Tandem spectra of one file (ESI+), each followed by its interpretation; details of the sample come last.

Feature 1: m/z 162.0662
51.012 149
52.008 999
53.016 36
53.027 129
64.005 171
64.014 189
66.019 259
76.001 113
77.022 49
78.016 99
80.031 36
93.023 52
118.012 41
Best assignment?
Best ion formula, uncertain: C8H8N3O+. This scan alone may not settle the call. Much of the strong signal is not assigned to this ion. Retention time: 49 s.

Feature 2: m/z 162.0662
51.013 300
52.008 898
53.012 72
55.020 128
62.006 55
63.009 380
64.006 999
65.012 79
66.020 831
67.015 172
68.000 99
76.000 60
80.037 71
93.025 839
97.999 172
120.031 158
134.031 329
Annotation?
Ion formula C8H8N3O+; adduct and structure open. This scan alone may not settle the call. Much of the strong signal is not assigned to this ion. Retention time: 49 s.

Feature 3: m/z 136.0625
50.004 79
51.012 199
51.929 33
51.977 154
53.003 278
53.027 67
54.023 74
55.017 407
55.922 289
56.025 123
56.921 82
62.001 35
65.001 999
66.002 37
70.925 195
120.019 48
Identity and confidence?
Ion formula C5H6N5+; adduct and structure open. Much of the strong signal is not assigned to this ion. Retention time: 50 s.

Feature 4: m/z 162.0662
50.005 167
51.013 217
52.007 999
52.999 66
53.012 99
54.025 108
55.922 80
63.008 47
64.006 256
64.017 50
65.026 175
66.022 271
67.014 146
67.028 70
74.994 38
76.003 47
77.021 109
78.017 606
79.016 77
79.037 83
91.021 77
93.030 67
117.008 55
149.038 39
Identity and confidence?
C8H8N3O+; most likely C8H7N3O as [M+H]+. No structure assigned. This scan alone may not settle the call. Confidence 0.82. Retention time: 50 s.
Peaks: 64.017: C4H2N+ (loss of C4H6N2O)

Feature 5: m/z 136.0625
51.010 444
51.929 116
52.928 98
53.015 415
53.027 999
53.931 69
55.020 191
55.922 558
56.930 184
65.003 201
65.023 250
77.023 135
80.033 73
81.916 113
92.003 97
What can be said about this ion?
Ion formula C5H6N5+; adduct and structure open. This scan alone may not settle the call. Confidence 0.94. Retention time: 50 s.
Peaks: 53.015: C2HN2+ (loss of C3H5N3)

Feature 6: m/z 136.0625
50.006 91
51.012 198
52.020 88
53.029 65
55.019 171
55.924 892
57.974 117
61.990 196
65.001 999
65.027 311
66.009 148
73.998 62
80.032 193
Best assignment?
Ion formula C5H6N5+; adduct and structure open. This scan alone may not settle the call. Much of the strong signal is not assigned to this ion. Retention time: 51 s.

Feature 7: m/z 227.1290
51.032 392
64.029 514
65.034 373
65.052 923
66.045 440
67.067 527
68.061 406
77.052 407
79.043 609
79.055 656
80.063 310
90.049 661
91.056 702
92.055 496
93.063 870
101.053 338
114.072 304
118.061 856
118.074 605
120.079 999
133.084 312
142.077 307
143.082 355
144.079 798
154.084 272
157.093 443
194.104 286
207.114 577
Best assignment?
Low-mass fragments fit 79.055 C6H7+. No confident formula. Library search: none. Retention time: 52 s.

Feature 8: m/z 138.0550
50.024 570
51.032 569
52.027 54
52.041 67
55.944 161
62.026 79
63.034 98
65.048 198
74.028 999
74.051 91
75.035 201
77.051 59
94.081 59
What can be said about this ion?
Ion formula C7H8NO2+; adduct and structure open. Much of the strong signal is not assigned to this ion. Retention time: 53 s.

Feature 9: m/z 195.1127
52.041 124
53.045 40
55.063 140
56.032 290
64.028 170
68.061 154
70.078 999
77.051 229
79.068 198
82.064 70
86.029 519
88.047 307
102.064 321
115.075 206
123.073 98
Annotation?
Best ion formula, uncertain: C10H15N2O2+. This scan alone may not settle the call. Much of the strong signal is not assigned to this ion. Retention time: 53 s.

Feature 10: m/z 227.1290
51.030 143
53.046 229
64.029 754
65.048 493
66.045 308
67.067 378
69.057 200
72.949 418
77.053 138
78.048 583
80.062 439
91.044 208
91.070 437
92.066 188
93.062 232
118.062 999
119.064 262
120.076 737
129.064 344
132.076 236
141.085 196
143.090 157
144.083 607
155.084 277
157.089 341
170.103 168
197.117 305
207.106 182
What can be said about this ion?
Neutral losses: CH2O to 197.117. No confident formula. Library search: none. Retention time: 53 s.

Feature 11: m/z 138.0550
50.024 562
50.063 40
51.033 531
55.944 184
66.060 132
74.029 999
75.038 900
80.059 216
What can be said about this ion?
Ion formula C7H8NO2+; adduct and structure open. Much of the strong signal is not assigned to this ion. Retention time: 53 s.

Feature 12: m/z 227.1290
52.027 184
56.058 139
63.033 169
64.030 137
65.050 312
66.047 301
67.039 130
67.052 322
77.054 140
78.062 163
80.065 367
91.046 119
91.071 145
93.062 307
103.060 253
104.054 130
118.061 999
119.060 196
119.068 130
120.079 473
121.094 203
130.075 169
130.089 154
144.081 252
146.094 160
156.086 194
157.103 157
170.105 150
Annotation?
Low-mass fragments fit 144.081 C10H10N+. No confident formula. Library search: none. Retention time: 53 s.

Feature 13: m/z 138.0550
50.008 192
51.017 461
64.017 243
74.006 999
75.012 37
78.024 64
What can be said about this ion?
Best ion formula, uncertain: C7H8NO2+. This scan alone may not settle the call. Much of the strong signal is not assigned to this ion. Retention time: 54 s.

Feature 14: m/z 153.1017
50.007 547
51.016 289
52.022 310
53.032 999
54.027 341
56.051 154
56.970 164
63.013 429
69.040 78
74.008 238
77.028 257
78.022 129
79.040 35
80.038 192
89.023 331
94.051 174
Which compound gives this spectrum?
Best ion formula, uncertain: C8H13N2O+. This ion alone may not settle the call. Much of the strong signal is not assigned to this ion. Retention time: 55 s.

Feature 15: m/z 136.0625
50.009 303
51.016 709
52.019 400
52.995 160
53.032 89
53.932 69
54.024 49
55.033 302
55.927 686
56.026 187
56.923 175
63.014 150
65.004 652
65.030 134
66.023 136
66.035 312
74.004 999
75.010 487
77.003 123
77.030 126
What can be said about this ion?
Best ion formula, uncertain: C5H6N5+. This scan alone may not settle the call. Much of the strong signal is not assigned to this ion. Retention time: 55 s.

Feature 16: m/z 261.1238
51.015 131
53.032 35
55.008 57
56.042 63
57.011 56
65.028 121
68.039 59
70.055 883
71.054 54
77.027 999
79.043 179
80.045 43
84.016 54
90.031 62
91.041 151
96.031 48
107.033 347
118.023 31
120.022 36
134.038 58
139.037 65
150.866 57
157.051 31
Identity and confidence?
Ion formula C14H17N2O3+; adduct and structure open. This scan alone may not settle the call. Much of the strong signal is not assigned to this ion. Retention time: 57 s.

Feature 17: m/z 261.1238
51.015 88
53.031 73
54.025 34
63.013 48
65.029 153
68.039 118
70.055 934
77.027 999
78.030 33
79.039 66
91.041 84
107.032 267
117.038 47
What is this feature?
Ion formula C14H17N2O3+; adduct and structure open. This scan alone may not settle the call. Much of the strong signal is not assigned to this ion. Retention time: 58 s.

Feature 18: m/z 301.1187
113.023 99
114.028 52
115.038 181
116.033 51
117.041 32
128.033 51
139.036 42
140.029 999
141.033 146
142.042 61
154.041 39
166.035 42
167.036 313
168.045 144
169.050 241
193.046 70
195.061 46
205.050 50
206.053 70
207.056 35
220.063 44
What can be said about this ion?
Ion formula C16H17N2O4+; adduct and structure open. This scan alone may not settle the call. Retention time: 58 s.

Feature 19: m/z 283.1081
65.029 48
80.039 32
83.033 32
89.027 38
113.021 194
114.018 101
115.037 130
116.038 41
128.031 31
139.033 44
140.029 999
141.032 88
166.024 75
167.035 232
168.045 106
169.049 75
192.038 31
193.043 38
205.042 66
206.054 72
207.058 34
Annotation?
Ion formula C16H15N2O3+; adduct and structure open. This scan alone may not settle the call. Much of the strong signal is not assigned to this ion. Retention time: 58 s.

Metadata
Source: Antarctic bacteria
MS platform: Agilent QTOF
Treatment: sodium nitroprusside (SNP)
Medium: YES
Study: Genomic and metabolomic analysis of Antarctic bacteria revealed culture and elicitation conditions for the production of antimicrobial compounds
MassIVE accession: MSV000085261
